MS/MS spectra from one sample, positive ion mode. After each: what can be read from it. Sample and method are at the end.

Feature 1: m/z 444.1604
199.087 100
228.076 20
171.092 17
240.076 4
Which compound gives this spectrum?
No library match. Formula candidates: C18H26N3O10+, score 0.36. tR 5.3 min.

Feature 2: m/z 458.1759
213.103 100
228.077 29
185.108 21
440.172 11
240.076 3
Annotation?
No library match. Formula candidates: C15H34NNaO11P+, score 0.14. tR 5.3 min.

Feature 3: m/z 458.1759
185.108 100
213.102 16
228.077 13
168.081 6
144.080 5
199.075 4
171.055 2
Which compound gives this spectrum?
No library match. Formula candidates: C19H28N3O10+, score 0.32. Small ions: 144.080 C10H10N+. tR 5.3 min.

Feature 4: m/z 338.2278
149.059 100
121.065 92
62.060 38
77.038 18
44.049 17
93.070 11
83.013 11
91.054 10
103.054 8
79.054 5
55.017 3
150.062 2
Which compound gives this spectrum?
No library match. Formula candidates: C14H32N3O6+, score 0.50. Small ions: 103.054 C8H7+, 93.070 C7H9+, 91.054 C7H7+, 83.013 C4H3O2+, 79.054 C6H7+, 77.038 C6H5+, 62.060 C2H8NO+, 44.049 C2H6N+. tR 5.3 min.

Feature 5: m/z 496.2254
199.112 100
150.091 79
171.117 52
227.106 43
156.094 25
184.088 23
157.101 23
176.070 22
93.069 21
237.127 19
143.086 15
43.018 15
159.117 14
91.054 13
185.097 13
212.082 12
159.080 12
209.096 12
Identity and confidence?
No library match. No formula scored well. Small ions: 171.117 C13H15+, 159.117 C12H15+, 157.101 C12H13+, 143.086 C11H11+, 93.069 C7H9+, 91.054 C7H7+, 43.018 C2H3O+. tR 5.3 min.

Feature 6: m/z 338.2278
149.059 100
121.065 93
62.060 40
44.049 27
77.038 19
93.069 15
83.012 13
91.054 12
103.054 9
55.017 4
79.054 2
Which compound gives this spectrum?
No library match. No formula scored well. Small ions: 103.054 C8H7+, 93.069 C7H9+, 91.054 C7H7+, 83.012 C4H3O2+, 77.038 C6H5+, 62.060 C2H8NO+, 44.049 C2H6N+. tR 5.3 min.

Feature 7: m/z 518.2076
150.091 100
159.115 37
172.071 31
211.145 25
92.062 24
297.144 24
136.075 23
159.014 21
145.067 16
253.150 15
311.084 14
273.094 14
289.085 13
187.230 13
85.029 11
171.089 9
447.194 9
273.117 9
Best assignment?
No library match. No formula scored well. tR 5.3 min.

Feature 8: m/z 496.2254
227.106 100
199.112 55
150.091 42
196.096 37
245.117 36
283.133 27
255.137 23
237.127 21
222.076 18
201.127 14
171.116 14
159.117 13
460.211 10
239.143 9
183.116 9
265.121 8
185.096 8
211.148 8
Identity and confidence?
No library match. No formula scored well. Small ions: 159.117 C12H15+. tR 5.4 min.

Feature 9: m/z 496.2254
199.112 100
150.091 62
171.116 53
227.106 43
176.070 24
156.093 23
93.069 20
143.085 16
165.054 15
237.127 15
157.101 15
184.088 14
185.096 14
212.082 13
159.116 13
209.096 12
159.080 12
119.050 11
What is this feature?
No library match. No formula scored well. Small ions: 171.116 C13H15+, 159.116 C12H15+, 157.101 C12H13+, 143.085 C11H11+, 93.069 C7H9+. tR 5.4 min.

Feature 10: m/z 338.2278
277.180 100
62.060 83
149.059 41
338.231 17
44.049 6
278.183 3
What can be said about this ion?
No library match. No formula scored well. Small ions: 62.060 C2H8NO+, 44.049 C2H6N+. tR 5.4 min.

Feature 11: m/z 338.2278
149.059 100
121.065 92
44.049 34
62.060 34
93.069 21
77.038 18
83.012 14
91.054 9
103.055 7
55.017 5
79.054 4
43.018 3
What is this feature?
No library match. No formula scored well. Small ions: 103.055 C8H7+, 93.069 C7H9+, 91.054 C7H7+, 77.038 C6H5+, 62.060 C2H8NO+, 44.049 C2H6N+. tR 5.4 min.

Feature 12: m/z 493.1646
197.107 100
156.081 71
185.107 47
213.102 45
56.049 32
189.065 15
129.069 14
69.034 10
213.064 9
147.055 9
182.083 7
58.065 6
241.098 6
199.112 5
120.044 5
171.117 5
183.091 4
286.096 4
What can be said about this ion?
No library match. Formula candidates: C19H29N2O13+, score 0.19. Small ions: 171.117 C13H15+, 156.081 C11H10N+, 129.069 C10H9+, 69.034 C4H5O+, 58.065 C3H8N+, 56.049 C3H6N+. tR 5.4 min.

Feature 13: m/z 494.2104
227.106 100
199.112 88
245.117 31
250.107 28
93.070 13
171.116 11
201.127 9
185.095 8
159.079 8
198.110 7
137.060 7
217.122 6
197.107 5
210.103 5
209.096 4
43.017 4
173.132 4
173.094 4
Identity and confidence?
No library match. No formula scored well. Small ions: 171.116 C13H15+, 93.070 C7H9+. tR 5.4 min.

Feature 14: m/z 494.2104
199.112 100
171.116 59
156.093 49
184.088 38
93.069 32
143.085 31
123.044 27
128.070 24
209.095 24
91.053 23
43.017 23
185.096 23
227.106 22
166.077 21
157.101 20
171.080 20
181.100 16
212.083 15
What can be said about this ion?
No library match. No formula scored well. Small ions: 171.116 C13H15+, 157.101 C12H13+, 143.085 C11H11+, 93.069 C7H9+, 91.053 C7H7+, 43.017 C2H3O+. tR 5.4 min.

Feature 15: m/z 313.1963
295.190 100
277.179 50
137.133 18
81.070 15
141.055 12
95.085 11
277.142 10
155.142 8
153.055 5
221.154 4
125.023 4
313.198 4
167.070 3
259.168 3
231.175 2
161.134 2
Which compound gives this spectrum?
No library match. No formula scored well. Small ions: 137.133 C10H17+, 95.085 C7H11+, 81.070 C6H9+. tR 5.4 min.

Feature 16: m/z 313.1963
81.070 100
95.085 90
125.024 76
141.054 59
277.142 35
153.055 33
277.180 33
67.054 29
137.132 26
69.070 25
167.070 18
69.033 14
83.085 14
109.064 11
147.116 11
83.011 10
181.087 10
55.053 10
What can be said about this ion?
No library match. No formula scored well. Small ions: 147.116 C11H15+, 137.132 C10H17+, 95.085 C7H11+, 83.085 C6H11+, 81.070 C6H9+, 69.070 C5H9+, 67.054 C5H7+, 55.053 C4H7+. tR 5.4 min.

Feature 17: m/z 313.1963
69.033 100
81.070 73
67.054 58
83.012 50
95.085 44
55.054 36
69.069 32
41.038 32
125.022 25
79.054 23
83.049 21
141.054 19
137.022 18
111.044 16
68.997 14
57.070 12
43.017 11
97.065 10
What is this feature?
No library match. No formula scored well. Small ions: 95.085 C7H11+, 83.012 C4H3O2+, 81.070 C6H9+, 79.054 C6H7+, 69.069 C5H9+, 67.054 C5H7+, 57.070 C4H9+, 55.054 C4H7+, 43.017 C2H3O+, 41.038 C3H5+. tR 5.4 min.

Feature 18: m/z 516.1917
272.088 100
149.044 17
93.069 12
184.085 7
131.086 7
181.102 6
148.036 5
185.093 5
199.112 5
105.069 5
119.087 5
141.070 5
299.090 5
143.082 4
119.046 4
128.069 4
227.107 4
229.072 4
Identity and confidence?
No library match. No formula scored well. Small ions: 131.086 C10H11+, 93.069 C7H9+. tR 5.4 min.

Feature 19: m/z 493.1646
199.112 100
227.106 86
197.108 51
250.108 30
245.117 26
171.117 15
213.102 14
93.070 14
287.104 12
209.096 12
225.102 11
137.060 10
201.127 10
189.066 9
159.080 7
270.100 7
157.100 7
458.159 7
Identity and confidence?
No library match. Formula candidates: C19H29N2O13+, score 0.23. Small ions: 171.117 C13H15+, 93.070 C7H9+. tR 5.4 min.

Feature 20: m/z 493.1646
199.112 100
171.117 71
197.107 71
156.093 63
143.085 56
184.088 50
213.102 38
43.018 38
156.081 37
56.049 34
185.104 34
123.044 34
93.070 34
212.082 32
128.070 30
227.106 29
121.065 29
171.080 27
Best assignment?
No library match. Formula candidates: C19H29N2O13+, score 0.19. Small ions: 171.117 C13H15+, 156.081 C11H10N+, 143.085 C11H11+, 93.070 C7H9+, 56.049 C3H6N+, 43.018 C2H3O+. tR 5.4 min.

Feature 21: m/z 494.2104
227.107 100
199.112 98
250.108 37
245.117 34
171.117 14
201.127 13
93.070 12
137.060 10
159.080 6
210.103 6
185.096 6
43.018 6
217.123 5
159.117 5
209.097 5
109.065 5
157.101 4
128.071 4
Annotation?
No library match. No formula scored well. Small ions: 171.117 C13H15+, 93.070 C7H9+, 43.018 C2H3O+. tR 5.4 min.

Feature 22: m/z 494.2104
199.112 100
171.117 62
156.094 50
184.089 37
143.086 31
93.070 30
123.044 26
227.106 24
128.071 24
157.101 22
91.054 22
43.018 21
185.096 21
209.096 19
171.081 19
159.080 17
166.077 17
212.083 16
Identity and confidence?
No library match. No formula scored well. Small ions: 171.117 C13H15+, 157.101 C12H13+, 143.086 C11H11+, 93.070 C7H9+, 91.054 C7H7+, 43.018 C2H3O+. tR 5.4 min.

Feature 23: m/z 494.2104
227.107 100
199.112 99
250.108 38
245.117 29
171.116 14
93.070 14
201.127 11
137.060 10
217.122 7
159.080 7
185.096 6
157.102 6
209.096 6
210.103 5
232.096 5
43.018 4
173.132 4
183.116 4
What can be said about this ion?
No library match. No formula scored well. Small ions: 171.116 C13H15+, 157.102 C12H13+, 93.070 C7H9+. tR 5.4 min.

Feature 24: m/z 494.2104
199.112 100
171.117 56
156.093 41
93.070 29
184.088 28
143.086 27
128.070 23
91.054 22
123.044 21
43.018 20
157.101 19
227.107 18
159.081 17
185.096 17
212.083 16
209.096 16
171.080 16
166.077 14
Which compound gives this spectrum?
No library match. No formula scored well. Small ions: 171.117 C13H15+, 157.101 C12H13+, 143.086 C11H11+, 93.070 C7H9+, 91.054 C7H7+, 43.018 C2H3O+. tR 5.4 min.

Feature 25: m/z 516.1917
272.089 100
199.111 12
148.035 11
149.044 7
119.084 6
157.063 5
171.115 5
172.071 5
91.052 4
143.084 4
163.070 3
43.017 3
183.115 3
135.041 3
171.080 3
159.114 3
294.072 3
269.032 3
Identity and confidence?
Tentative composition C24H30N5O6S+. (p = 0.54). tR 5.4 min.
Fragment ions: 148.035 C3H6N3O4+; 149.044 C5H9O5+; 171.115 C13H15+; 172.071 C6H10N3O3+; 199.111 C14H15O+; 272.089 C7H18N3O6S+

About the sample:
Sample origin: Penicillium atrosanguineum
MS platform: 6545 Q-TOF LC/MS
Preparation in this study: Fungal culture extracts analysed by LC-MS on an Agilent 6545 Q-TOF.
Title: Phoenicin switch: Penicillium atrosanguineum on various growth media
